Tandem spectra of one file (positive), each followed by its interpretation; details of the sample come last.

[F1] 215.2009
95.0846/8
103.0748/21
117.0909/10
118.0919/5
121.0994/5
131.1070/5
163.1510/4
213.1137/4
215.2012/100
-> Tentatively Methyl laurate, CCCCCCCCCCCC(=O)OC or a related isomer (C13H26O2, [M+H]+). Retention time: 9.5 min.
Ranked candidates for C13H26O2 [M+H]+: Methyl laurate, CCCCCCCCCCCC(=O)OC: 0.55; not listed: 0.45
Assigned peaks: 215.2012 precursor; 131.1070 C7H15O2+ (C6H12 lost); 117.0909 C6H13O2+ (C7H14 lost); 103.0748 C5H11O2+ (C8H16 lost); 95.0846 C7H11+ (C6H16O2 lost)

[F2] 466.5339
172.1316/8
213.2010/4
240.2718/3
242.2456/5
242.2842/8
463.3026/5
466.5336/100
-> Composition C32H68N+; not identified further. Retention time: 11.9 min.

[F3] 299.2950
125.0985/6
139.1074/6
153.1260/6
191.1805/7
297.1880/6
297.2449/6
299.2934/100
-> Likely formula C19H38O2 ([M+H]+, ion C19H39O2+). Retention time: 12.1 min.

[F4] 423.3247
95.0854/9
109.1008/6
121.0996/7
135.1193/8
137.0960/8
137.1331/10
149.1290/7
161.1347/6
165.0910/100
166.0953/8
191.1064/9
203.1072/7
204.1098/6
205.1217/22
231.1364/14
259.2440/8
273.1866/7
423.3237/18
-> Ion formula probably C29H43O2+. Retention time: 11.7 min.
Ranked candidates: Vatiquinone, CC(C)=CCCC(C)=CCCC(C)=CCCC(C)(O)CCC1=C(C)C(=O)C(C)=C(C)C1=O as [M+H-H2O]+: 0.25; CC(C)=CCCC(C)=CC=CC(C)=CCCC1(C)CCc2c(C)c(O)c(C)c(C)c2O1 as [M+H]+: 0.17; not listed: 0.58
Assigned peaks: 423.3237 precursor; 273.1866 C18H25O2+ (C11H18 lost); 259.2440 C19H31+ (C10H12O2 lost); 231.1364 C15H19O2+ (C14H24 lost); 205.1217 C13H17O2+; 203.1072 C13H15O2+; 191.1064 C12H15O2+; 165.0910 C10H13O2+; 137.1331 C10H17+; 137.0960 C9H13O+; 109.1008 C8H13+; 95.0854 C7H11+

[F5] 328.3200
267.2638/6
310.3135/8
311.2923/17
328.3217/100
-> Composition C20H42NO2+; not identified further. This scan alone may not settle the call. Retention time: 9.6 min.

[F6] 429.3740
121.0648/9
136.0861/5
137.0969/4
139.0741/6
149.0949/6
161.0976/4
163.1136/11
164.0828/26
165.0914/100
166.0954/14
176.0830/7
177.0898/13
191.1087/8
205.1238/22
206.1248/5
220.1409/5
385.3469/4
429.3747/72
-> Likely formula C29H48O2 ([M+H]+, ion C29H49O2+). Retention time: 13.1 min.
Ranked candidates for C29H48O2 [M+H]+: C=C(C)CCCC(C)CCCC(C)CCCC1(C)CCc2c(C)c(O)c(C)c(C)c2O1: 0.30; C=C(C)C(CCC(C)CCCC(C)C)CCC1(C)CCc2c(C)c(O)c(C)c(C)c2O1: 0.03; not listed: 0.67
Assigned peaks: 429.3747 precursor; 385.3469 C27H45O+ (C2H4O lost); 205.1238 C13H17O2+; 177.0898 C11H13O2+; 165.0914 C10H13O2+; 164.0828 C10H12O2+•; 137.0969 C9H13O+; 121.0648 C8H9O+

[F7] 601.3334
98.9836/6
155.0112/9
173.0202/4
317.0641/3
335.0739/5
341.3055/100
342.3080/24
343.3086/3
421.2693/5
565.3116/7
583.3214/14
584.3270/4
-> Probably LPI 18:0, C27H53O12P, as [M+H]+. Retention time: 7.5 min.
Assigned peaks: 583.3214 C27H52O11P+ (H2O lost); 565.3116 C27H50O10P+ (2 H2O lost); 421.2693 C21H42O6P+ (C6H12O6 lost); 341.3055 C21H41O3+; 335.0739 C9H20O11P+; 173.0202 C3H10O6P+; 155.0112 C3H8O5P+; 98.9836 H4O4P+

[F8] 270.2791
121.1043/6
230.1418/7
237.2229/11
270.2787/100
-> Ion formula probably C17H36NO+. Retention time: 10.8 min.

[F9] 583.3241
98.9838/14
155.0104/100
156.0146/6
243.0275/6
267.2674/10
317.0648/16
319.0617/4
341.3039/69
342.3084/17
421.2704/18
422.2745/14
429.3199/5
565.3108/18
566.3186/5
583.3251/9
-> Probably LPI 18:0, C27H53O12P, as [M+H-H2O]+. Retention time: 7.5 min.
Assigned peaks: 583.3251 precursor; 565.3108 C27H50O10P+ (H2O lost); 429.3199 C24H45O6+ (C3H7O5P lost); 421.2704 C21H42O6P+ (C6H10O5 lost); 341.3039 C21H41O3+; 267.2674 C18H35O+; 155.0104 C3H8O5P+; 98.9838 H4O4P+

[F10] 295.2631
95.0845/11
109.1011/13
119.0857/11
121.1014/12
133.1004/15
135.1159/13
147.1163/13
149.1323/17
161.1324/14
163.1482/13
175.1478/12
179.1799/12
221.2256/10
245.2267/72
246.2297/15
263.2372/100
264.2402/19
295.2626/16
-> Likely formula C19H34O2 ([M+H]+, ion C19H35O2+). Retention time: 10.9 min.
Assigned peaks: 295.2626 precursor; 263.2372 C18H31O+ (CH4O lost); 245.2267 C18H29+ (CH6O2 lost); 221.2256 C16H29+ (C3H6O2 lost); 179.1799 C13H23+ (C6H12O2 lost); 163.1482 C12H19+ (C7H16O2 lost); 161.1324 C12H17+ (C7H18O2 lost); 149.1323 C11H17+ (C8H18O2 lost); 147.1163 C11H15+ (C8H20O2 lost); 135.1159 C10H15+ (C9H20O2 lost); 133.1004 C10H13+ (C9H22O2 lost); 121.1014 C9H13+ (C10H22O2 lost); 119.0857 C9H11+ (C10H24O2 lost); 109.1011 C8H13+ (C11H22O2 lost); 95.0845 C7H11+

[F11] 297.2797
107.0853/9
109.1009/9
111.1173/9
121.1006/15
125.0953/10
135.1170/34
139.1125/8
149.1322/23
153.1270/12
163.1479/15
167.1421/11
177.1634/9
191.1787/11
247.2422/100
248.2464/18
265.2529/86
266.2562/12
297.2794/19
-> Likely formula C19H36O2 ([M+H]+, ion C19H37O2+). Retention time: 11.5 min.
Assigned peaks: 297.2794 precursor; 265.2529 C18H33O+ (CH4O lost); 247.2422 C18H31+ (CH6O2 lost); 167.1421 C11H19O+ (C8H18O lost); 163.1479 C12H19+ (C7H18O2 lost); 153.1270 C10H17O+ (C9H20O lost); 149.1322 C11H17+ (C8H20O2 lost); 139.1125 C9H15O+ (C10H22O lost); 135.1170 C10H15+ (C9H22O2 lost); 125.0953 C8H13O+ (C11H24O lost); 121.1006 C9H13+ (C10H24O2 lost); 111.1173 C8H15+ (C11H22O2 lost); 109.1009 C8H13+ (C11H24O2 lost); 107.0853 C8H11+ (C11H26O2 lost)

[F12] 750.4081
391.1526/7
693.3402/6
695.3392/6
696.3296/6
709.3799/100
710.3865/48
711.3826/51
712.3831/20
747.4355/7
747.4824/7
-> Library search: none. Tentative formulas, best first: C39H60NO13+ 0.14. Retention time: 12.6 min.

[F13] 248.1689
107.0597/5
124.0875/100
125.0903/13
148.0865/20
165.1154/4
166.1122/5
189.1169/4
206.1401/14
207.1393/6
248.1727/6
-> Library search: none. Tentative formulas, best first: C12H26NO2S+ 0.13. Retention time: 13.6 min.

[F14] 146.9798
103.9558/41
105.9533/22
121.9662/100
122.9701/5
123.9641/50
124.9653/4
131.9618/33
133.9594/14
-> Likely inorganic or metal-containing ion. Retention time: 9.0 min.

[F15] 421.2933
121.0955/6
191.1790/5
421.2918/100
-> Composition C23H42NaO5+; not identified further. Another ion of the same compound would help confirm this. Retention time: 10.3 min.

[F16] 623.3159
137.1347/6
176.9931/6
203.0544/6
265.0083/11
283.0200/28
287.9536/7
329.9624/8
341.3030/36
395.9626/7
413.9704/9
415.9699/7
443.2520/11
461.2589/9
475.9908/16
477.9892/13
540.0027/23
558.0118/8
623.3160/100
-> A weak lead: LPI 18:0, C27H53O12P, [M+Na]+. Retention time: 7.5 min.

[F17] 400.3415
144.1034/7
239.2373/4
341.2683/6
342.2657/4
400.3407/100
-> Composition C23H46NO4+; not identified further. Retention time: 7.6 min.
Assigned peaks: 400.3407 precursor; 342.2657 C19H36NO4+ (C4H10 lost); 341.2683 C20H37O4+ (C3H9N lost); 239.2373 C16H31O+ (C7H15NO3 lost)

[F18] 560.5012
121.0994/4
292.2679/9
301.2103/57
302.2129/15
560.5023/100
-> Composition C34H67NNaO3+; not identified further. Another ion of the same compound would help confirm this. Retention time: 10.0 min.

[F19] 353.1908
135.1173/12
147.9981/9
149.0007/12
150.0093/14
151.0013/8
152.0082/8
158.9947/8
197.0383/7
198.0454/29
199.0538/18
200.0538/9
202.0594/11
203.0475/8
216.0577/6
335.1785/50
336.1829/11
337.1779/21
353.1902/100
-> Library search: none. No confident formula. Neutral losses: H2O to 335.1785. By mass alone: 135.1173 C10H15+. Retention time: 9.7 min.

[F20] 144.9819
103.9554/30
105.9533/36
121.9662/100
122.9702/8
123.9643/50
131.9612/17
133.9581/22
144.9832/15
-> Likely inorganic or metal-containing ion. Retention time: 8.7 min.

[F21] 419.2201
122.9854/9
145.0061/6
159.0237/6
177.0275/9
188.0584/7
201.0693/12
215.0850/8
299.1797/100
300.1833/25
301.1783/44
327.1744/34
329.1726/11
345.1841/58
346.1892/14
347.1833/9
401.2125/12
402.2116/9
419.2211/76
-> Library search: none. Tentative formulas, best first: C19H35N2O6S+ 0.27. Retention time: 9.3 min.

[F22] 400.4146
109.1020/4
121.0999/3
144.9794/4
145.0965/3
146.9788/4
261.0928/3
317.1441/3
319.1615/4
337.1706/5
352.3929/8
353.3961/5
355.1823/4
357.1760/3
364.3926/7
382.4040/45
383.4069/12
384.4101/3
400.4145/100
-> Ion formula probably C25H54NO2+. Retention time: 10.0 min.
Assigned peaks: 400.4145 precursor; 382.4040 C25H52NO+ (H2O lost); 364.3926 C25H50N+ (2 H2O lost); 352.3929 C24H50N+ (CH4O2 lost); 109.1020 C8H13+

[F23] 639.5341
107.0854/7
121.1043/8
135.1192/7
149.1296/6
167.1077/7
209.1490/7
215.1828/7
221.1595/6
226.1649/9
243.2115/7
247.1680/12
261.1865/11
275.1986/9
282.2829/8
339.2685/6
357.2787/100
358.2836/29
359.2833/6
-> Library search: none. No confident formula. By mass alone: 107.0854 C8H11+. Retention time: 12.4 min.

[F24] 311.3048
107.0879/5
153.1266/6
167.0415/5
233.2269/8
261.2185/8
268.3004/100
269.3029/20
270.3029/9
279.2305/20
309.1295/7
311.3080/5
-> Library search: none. Tentative formulas, best first: C19H39N2O+ 0.31. Neutral losses: HNCO to 268.3004. Retention time: 9.4 min.

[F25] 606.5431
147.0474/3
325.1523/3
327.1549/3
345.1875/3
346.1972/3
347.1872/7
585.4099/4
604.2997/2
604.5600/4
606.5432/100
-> Composition C36H73NNaO4+; not identified further. Another ion of the same compound would help confirm this. Retention time: 10.0 min.

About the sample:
Organism: Homo sapiens
Instrument: maXis
Study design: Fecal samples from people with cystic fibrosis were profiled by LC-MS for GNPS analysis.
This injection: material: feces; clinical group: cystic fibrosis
Dataset: CF Fecal study
Tags: cystic fibrosis, fecal
MassIVE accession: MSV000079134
